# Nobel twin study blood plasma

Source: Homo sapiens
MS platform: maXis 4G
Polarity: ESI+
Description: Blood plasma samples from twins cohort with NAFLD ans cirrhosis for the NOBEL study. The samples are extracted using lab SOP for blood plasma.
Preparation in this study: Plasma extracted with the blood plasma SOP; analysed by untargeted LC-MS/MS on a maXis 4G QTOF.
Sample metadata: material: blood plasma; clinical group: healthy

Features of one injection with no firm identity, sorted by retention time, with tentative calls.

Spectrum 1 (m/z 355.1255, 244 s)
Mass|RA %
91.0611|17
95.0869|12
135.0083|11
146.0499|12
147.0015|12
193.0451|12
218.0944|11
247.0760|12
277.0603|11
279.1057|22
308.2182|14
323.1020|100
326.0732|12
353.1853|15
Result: Tentative composition C17H20N2NaO5+. This scan alone may not settle the call.

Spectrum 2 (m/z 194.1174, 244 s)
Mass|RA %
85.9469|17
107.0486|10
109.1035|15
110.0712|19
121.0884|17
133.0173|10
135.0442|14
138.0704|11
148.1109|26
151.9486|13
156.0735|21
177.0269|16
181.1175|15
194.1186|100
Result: Tentative composition C11H16NO2+.

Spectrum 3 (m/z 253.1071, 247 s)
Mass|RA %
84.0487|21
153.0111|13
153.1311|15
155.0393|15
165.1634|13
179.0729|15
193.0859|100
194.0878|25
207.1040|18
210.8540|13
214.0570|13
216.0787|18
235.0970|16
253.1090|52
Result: Precursor loses H2O to 235.0970, C2H4O2 to 193.0859. Ranked ion formulas (unconfirmed): C13H17O5+ (22% of fragment height). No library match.

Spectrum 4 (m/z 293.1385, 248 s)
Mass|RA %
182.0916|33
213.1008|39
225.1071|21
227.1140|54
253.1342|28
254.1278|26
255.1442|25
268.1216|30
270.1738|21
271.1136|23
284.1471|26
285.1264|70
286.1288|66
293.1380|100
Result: Tentative composition C16H21O5+. This scan alone may not settle the call. Some main peaks are unassigned, so the spectrum may be mixed.

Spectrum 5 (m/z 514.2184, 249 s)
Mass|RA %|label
120.0810|12|C8H10N+
132.0825|18|
144.0783|12|
162.0922|37|C10H12NO+
164.0874|10|
188.0727|56|
205.0972|21|C11H13N2O2+
258.0292|8|
320.0899|8|
352.1608|18|
394.1760|100|C22H24N3O4+
395.1777|23|
494.1966|8|
496.2060|11|C26H30N3O7+ (H2O lost)
Result: Tentative composition C26H32N3O8+. Confidence 0.64.

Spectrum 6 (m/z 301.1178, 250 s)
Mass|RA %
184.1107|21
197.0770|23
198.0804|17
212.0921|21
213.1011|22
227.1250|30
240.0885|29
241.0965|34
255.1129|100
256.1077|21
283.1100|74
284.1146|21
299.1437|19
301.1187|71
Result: Tentative composition C16H17N2O4+.

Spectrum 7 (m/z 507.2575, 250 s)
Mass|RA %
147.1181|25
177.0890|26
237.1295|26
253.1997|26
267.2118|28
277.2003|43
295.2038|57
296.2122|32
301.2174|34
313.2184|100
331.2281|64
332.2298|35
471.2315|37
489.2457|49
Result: Tentative composition C27H39O9+. This scan alone may not settle the call.

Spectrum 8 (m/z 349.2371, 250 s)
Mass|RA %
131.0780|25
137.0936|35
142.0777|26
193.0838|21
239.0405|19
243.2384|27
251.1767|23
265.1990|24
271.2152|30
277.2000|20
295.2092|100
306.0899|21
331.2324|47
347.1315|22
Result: Tentative composition C21H33O4+. Some main peaks are unassigned, so the spectrum may be mixed.

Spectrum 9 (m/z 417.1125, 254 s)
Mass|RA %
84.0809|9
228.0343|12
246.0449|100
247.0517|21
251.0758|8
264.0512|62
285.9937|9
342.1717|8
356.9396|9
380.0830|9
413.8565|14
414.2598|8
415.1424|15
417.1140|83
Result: Small ions: 84.0809 C5H10N+. No confident formula. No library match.

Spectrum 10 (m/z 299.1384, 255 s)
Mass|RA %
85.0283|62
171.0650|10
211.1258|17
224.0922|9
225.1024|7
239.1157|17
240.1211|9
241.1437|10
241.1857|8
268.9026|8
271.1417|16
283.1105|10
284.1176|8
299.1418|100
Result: Small ions: 85.0283 C4H5O2+. No confident formula. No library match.

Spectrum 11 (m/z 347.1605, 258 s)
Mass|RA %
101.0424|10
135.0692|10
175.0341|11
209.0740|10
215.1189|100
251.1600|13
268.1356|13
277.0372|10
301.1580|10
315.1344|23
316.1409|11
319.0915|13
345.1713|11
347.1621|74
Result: Precursor loses CH4O to 315.1344, C5H8O4 to 215.1189. No confident formula. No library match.

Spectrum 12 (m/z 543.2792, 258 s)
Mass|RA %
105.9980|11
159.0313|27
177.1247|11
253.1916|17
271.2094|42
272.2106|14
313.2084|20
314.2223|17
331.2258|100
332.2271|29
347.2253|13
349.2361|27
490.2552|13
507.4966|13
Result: Ion formula C27H43O11+; adduct and structure open. This scan alone may not settle the call.

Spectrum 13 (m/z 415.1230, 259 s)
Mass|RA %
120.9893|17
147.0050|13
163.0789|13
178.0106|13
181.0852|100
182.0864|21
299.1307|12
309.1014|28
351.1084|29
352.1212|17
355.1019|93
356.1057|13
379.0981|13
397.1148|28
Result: Precursor loses C2H4O2 to 355.1019. No confident formula. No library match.

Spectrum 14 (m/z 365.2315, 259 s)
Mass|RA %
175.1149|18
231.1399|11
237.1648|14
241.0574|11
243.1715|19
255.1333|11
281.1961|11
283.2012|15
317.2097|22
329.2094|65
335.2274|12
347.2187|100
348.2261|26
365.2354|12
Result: Tentative composition C21H33O5+.

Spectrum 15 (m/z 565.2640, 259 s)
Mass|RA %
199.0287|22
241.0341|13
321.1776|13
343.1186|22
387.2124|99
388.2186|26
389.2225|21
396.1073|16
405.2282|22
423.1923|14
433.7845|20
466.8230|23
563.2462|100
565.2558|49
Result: Tentative composition C27H42NaO11+. This ion alone may not settle the call.

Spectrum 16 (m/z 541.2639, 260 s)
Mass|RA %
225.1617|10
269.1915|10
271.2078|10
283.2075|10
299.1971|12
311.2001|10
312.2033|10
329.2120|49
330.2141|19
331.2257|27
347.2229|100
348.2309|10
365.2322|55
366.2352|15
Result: Ion C27H41O11+, likely [M+H]+ of C27H40O11; structure open.

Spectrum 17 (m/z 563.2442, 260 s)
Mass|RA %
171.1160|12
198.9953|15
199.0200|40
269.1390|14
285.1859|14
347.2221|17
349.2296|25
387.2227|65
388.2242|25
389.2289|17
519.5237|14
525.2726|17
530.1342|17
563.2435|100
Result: Tentative composition C27H40NaO11+. This scan alone may not settle the call.

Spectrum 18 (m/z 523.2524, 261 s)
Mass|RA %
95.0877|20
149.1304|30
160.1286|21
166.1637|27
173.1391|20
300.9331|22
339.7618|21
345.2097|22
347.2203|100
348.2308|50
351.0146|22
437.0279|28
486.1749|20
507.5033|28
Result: Tentative composition C27H39O10+. This scan alone may not settle the call. Some main peaks are unassigned, so the spectrum may be mixed.

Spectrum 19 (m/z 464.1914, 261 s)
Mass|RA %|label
132.0571|7|
137.0581|13|
161.0609|9|
175.0753|8|C11H11O2+
179.0696|5|C10H11O3+
198.9852|5|
203.0689|59|
204.0717|9|
269.1140|5|
273.9899|5|
288.1594|100|C17H22NO3+
289.1655|19|
405.1045|7|
464.1913|30|precursor
Result: Tentative composition C23H30NO9+. Confidence 0.77.

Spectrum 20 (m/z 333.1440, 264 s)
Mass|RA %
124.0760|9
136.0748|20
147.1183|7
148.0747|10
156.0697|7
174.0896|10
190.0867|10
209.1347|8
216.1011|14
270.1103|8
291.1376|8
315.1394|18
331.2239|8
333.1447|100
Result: Tentative composition C17H21N2O5+. This scan alone may not settle the call.

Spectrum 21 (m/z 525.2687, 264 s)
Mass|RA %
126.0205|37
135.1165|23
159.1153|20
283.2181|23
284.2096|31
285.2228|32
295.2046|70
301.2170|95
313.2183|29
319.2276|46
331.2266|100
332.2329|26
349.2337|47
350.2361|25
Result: Tentative composition C27H41O10+.

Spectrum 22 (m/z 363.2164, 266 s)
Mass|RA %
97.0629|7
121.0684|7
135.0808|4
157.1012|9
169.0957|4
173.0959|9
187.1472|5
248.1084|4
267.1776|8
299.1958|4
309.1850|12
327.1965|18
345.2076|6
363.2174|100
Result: Ion C21H31O5+, likely [M+H]+ of C21H30O5; structure open.

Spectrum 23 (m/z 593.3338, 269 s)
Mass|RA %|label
184.0719|24|C7H10N3O3+
211.1195|22|C9H15N4O2+
320.0306|16|
343.1668|37|C22H21N3O+•
344.1722|100|C19H24N2O4+•
345.1220|16|
345.1787|16|
367.0295|15|
454.1522|15|
468.2484|22|C26H34N3O5+
469.2497|15|C30H33N2O3+
590.3183|17|
591.3237|19|
593.3364|47|precursor
Result: Ion C33H45N4O6+, likely [M+H]+ of C33H44N4O6; structure open. Class: Tetrapyrroles and derivatives. This scan alone may not settle the call. Confidence 0.81.
Structure candidates for C33H44N4O6 [M+H]+, most likely first: CCC1=C(C)C(=O)NC1CC1=NC(=Cc2[nH]c(CC3NC(=O)C(CC)C3C)c(C)c2CCC(=O)O)C(CCC(=O)O)=C1C (in silico): 0.10; CCC=C(C)C(Cc1[nH]c(C=C2N=C(CC3NC(=O)C(C)=C3CC)C(C)=C2CCC(=O)O)c(CCC(=O)O)c1C)NC=O: 0.03; none of these: 0.87

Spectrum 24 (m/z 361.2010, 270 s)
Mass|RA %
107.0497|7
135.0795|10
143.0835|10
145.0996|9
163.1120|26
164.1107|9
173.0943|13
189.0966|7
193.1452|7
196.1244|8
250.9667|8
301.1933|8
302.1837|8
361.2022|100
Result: Tentative composition C21H29O5+.

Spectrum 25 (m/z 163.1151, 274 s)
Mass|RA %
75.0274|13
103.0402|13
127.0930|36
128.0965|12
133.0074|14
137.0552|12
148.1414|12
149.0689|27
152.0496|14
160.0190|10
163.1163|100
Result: Tentative composition C8H19OS+. This scan alone may not settle the call.

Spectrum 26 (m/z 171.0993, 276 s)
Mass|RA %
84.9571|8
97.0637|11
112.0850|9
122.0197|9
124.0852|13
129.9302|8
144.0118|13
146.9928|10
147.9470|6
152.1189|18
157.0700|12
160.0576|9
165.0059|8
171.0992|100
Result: Tentative composition C7H16NaO3+.

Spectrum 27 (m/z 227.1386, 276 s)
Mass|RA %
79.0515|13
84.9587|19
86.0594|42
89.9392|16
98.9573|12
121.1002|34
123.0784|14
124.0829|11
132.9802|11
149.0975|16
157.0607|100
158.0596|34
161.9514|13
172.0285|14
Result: Tentative composition C11H19N2O3+. This scan alone may not settle the call.

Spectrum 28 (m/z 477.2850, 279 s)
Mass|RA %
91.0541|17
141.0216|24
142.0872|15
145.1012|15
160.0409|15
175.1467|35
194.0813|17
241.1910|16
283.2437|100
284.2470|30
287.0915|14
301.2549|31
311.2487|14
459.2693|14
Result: Ion formula C27H41O7+; adduct and structure open.

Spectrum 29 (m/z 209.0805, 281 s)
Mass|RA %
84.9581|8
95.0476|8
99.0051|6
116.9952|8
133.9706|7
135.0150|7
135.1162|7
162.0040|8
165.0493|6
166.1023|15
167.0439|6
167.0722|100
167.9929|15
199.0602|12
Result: Tentative composition C11H13O4+. This scan alone may not settle the call. Some main peaks are unassigned, so the spectrum may be mixed.
